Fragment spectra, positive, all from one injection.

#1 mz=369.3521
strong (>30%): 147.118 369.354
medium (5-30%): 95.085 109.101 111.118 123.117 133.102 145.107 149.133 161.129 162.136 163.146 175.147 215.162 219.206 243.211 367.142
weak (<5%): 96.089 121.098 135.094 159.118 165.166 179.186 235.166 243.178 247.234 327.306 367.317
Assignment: Composition C27H45+; not identified further. Retention time: 576 s.

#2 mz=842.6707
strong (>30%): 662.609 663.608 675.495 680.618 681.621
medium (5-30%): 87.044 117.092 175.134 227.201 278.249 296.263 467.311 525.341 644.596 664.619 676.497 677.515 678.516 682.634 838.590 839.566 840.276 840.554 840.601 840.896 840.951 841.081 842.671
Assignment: Ion C48H92NO10+, likely [M+H]+ of C48H91NO10; structure open. Confidence 0.84. Retention time: 565 s.
Peak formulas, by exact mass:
- m/z 842.671 C48H92NO10+ (precursor)
- m/z 682.634 C42H84NO5+
- m/z 680.618 C42H82NO5+
- m/z 663.608 C46H79O2+
- m/z 662.609 C42H80NO4+
- m/z 278.249 C18H32NO+
- m/z 227.201 C14H27O2+
- m/z 175.134 C9H19O3+
- m/z 117.092 C6H13O2+
- m/z 87.044 C4H7O2+

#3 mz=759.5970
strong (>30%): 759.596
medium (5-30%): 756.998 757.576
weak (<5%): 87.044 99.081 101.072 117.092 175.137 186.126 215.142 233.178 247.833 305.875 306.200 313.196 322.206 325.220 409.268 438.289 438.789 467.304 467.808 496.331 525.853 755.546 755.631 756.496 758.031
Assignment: Low-mass fragments fit 99.081 C6H11O+, 87.044 C4H7O2+. Retention time: 573 s.

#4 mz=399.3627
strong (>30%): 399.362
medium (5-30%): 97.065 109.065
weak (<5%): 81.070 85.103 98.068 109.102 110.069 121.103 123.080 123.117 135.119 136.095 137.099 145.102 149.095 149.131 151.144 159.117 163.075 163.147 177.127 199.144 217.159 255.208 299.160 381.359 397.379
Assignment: Ion C28H47O+, likely [M+H]+ of C28H46O; structure open. A better scan would help confirm this. Confidence 0.71. Retention time: 575 s.
Possible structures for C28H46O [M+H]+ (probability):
- CCC(C)CCCC(C)C1CCC2C3CCC4=CC(=O)CCC4(C)C3CCC12C, p=0.20
- campest-4-en-3-one, CC(C)C(C)CCC(C)C1CCC2C3CCC4=CC(=O)CCC4(C)C3CCC12C, p=0.12
- CC(C)CCCC(C)C1CCC2C3C(C)CC4=CC(=O)CCC4(C)C3CCC12C, p=0.06
- CCC(CCCC(C)C)C1CCC2C3CCC4=CC(=O)CCC4(C)C3CCC12C, p=0.03
- something else, p=0.59
Peak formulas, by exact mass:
- m/z 399.362 C28H47O+ (precursor)
- m/z 217.159 C15H21O+
- m/z 177.127 C12H17O+
- m/z 159.117 C12H15+
- m/z 145.102 C11H13+
- m/z 123.117 C9H15+
- m/z 123.080 C8H11O+
- m/z 109.102 C8H13+
- m/z 109.065 C7H9O+
- m/z 97.065 C6H9O+
- m/z 81.070 C6H9+

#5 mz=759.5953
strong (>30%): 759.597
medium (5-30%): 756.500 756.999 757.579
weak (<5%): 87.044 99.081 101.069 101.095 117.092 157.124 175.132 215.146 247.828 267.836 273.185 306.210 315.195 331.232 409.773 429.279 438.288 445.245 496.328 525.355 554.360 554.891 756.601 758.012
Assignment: Low-mass fragments fit 99.081 C6H11O+, 87.044 C4H7O2+. Retention time: 571 s.

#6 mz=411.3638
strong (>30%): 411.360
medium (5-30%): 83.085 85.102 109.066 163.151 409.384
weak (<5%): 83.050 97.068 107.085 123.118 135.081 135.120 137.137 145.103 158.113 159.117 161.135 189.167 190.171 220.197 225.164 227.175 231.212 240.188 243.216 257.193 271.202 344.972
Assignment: Low-mass fragments fit 159.117 C12H15+, 123.118 C9H15+, 85.102 C6H13+, 83.085 C6H11+. Retention time: 580 s.

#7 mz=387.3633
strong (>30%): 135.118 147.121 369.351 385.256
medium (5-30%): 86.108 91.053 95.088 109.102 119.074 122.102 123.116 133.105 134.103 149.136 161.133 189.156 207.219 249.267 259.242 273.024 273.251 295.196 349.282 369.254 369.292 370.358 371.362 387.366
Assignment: Composition C27H47O+; not identified further. Retention time: 576 s.

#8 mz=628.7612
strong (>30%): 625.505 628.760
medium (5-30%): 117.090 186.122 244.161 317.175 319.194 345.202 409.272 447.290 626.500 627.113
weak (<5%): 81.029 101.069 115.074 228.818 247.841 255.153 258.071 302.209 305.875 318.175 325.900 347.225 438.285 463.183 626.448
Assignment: Likely inorganic or metal-containing ion. A better scan would help confirm this. Confidence 0.77. Retention time: 571 s.

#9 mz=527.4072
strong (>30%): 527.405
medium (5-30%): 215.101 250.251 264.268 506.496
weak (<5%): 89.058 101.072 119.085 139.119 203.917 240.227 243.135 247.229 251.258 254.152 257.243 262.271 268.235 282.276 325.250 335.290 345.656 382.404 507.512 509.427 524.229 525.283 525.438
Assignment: Low-mass fragments fit 119.085 C9H11+, 101.072 C4H9N2O+. Retention time: 575 s.

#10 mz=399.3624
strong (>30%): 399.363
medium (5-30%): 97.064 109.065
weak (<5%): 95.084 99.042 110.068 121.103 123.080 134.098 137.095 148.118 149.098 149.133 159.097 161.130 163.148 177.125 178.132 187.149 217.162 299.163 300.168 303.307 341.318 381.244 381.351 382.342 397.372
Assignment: Ion C28H47O+, likely [M+H]+ of C28H46O; structure open. Retention time: 576 s.

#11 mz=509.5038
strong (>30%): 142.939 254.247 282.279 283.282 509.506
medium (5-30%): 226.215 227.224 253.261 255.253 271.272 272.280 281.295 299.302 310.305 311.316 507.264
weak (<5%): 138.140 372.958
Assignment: Composition C32H65N2O2+; not identified further. A better scan would help confirm this. Retention time: 581 s.

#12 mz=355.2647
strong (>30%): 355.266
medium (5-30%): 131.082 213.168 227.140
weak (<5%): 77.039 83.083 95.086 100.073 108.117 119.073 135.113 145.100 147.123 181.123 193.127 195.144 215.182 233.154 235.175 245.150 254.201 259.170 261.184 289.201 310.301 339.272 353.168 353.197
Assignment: Low-mass fragments fit 135.113 C5H15N2O2+, 131.082 C5H11N2O2+, 95.086 C7H11+, 77.039 C6H5+. Retention time: 565 s.

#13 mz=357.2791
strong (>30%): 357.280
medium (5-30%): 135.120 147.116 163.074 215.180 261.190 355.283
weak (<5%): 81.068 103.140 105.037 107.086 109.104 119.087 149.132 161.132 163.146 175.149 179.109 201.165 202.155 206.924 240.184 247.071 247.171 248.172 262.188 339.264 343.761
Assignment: Best ion formula, uncertain: C24H37O2+. Retention time: 581 s.

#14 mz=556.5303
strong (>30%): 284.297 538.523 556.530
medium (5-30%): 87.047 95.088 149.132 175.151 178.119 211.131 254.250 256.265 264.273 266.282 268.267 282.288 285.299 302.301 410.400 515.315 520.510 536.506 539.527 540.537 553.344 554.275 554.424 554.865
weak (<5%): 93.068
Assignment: Composition C34H70NO4+; not identified further. Retention time: 567 s.

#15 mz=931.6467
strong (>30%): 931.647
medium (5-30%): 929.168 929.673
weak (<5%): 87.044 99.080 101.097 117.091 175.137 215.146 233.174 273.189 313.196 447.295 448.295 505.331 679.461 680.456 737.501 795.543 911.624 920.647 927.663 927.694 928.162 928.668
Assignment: Low-mass fragments fit 117.091 C6H13O2+, 87.044 C4H7O2+. Retention time: 571 s.

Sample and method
Organism or sample type: Homo sapiens
MS platform: maXis
Run details: material: feces
Data set: Danone fermentation study
